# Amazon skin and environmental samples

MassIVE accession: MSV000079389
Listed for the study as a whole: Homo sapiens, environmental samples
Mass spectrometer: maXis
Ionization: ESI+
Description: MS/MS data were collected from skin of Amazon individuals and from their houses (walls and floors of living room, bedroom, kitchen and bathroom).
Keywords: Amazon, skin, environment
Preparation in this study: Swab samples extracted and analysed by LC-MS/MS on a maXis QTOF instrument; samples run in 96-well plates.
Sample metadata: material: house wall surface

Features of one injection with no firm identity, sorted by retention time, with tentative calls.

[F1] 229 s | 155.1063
strong (>30%): 109.1017 [C8H13+ loss of CH2O2] 137.0952 [C9H13O+ loss of H2O] 155.1064 [C9H15O2+ precursor]
medium (5-30%): 81.0664 85.0280 [C4H5O2+ loss of C5H10] 91.0531 93.0713 95.0476 95.0862 [C7H11+ loss of C2H4O2] 101.0592 [C5H9O2+ loss of C4H6] 109.0665 110.0654 110.1071 111.0772 113.0576 119.0868 127.1121 [C8H15O+ loss of CO] 137.0570 138.0620 138.0971 138.1251
weak (<5%): 99.0408 113.0957 [C7H13O+ loss of C2H2O] 113.9621
-> C9H15O2+; most likely C9H14O2 as [M+H]+. No structure assigned. A better scan would help confirm this. Estimated probability 0.84.
Ranked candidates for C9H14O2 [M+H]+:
5-pent-1-enyloxolan-2-one, CCCC=CC1CCC(=O)O1: 0.13
5-(3-methylbut-1-enyl)oxolan-2-one, CC(C)C=CC1CCC(=O)O1: 0.04
not listed: 0.83

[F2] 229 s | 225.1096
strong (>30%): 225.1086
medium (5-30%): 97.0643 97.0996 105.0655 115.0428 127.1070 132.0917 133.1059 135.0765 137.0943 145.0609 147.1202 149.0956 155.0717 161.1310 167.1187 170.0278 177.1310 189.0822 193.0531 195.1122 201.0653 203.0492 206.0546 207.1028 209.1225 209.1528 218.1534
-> The ion is C10H18NaO4+. This ion alone may not settle the call.

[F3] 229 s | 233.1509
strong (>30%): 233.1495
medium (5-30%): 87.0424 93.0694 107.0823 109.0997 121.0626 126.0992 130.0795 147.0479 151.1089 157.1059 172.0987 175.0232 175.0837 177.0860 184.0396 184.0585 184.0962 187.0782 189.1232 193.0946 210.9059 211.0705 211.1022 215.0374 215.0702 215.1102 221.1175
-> The ion is C13H22NaO2+. This ion alone may not settle the call.

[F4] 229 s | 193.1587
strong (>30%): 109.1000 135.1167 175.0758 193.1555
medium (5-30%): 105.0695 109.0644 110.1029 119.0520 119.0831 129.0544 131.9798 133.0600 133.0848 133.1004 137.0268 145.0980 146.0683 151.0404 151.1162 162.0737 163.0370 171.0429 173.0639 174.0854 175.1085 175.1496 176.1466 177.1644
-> Low-mass fragments fit 135.1167 C10H15+, 105.0695 C8H9+.

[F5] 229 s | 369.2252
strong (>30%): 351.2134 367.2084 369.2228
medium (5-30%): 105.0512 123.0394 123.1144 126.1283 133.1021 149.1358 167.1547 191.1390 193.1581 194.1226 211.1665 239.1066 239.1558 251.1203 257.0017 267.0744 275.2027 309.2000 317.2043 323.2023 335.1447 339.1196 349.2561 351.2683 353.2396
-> Ion formula probably C18H34NaO6+.

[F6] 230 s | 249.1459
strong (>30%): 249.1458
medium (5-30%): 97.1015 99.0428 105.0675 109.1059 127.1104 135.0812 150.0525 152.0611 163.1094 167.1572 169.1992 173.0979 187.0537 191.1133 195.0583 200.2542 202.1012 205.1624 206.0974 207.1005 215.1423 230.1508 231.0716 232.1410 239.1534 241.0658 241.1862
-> Ion formula probably C13H22NaO3+. A better scan would help confirm this. Much of the strong signal is not assigned to this ion.

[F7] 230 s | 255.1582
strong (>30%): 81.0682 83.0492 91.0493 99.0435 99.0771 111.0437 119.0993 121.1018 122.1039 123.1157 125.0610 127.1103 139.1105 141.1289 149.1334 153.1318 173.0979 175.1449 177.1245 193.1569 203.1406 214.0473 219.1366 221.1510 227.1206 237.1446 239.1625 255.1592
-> The ion is C14H23O4+. A better scan would help confirm this.

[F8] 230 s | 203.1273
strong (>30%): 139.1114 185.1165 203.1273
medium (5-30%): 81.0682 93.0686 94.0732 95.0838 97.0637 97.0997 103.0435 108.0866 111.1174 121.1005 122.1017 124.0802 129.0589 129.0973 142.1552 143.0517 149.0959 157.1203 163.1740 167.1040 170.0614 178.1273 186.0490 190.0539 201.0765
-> The ion is C10H19O4+.

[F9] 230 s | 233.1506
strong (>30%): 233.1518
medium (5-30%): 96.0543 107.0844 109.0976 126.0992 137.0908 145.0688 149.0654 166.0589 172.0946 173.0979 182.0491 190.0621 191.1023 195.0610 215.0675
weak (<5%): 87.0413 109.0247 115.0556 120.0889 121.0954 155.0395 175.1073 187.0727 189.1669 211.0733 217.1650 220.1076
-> The ion is C13H22NaO2+. This ion alone may not settle the call.

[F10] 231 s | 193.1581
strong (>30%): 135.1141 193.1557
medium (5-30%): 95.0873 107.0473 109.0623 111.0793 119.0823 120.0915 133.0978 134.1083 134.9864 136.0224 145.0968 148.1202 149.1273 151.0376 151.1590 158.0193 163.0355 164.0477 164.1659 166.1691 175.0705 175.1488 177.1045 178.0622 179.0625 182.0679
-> Not annotated.

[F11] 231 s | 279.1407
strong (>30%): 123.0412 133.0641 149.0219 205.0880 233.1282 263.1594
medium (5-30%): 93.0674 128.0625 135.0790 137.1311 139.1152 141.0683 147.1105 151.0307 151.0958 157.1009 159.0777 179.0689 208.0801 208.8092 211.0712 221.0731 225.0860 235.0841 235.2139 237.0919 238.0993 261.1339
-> Low-mass fragments fit 157.1009 C12H13+.

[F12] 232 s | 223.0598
strong (>30%): 187.0373 205.0489 [C11H9O4+ loss of H2O] 223.0597 [C11H11O5+ precursor]
medium (5-30%): 159.0418 188.0404 206.0504
weak (<5%): 80.0582 83.0493 107.0824 123.1166 125.0989 131.0510 135.1136 142.0595 151.1481 160.0477 161.0267 161.0534 166.0897 172.1446 177.0238 177.0584 177.0940 180.1417 187.0739 189.1249 203.1058 207.1271
-> C11H11O5+; most likely C11H10O5 as [M+H]+. No structure assigned. Estimated probability 0.82.

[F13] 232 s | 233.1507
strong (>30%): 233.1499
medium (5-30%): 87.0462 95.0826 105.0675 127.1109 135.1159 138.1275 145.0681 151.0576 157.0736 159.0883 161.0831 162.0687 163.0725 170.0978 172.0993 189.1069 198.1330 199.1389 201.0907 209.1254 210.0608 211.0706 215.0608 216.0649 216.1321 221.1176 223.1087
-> Ion formula probably C13H22NaO2+. This ion alone may not settle the call.

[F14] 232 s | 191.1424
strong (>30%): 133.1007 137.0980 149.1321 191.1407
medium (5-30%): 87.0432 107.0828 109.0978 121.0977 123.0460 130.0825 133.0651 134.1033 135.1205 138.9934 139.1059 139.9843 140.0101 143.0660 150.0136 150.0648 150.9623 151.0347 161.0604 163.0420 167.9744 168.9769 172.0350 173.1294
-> Ion formula probably C13H19O+. Much of the strong signal is not assigned to this ion.

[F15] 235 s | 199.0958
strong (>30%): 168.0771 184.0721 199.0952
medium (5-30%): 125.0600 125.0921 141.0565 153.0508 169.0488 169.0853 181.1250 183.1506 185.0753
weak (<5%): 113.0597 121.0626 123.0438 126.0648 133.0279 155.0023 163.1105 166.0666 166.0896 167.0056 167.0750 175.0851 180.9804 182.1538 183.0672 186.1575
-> Losses from the precursor: CH2O to 169.0853. Low-mass fragments fit 125.0600 C7H9O2+. Formula candidates: C10H15O4+, score 0.41.
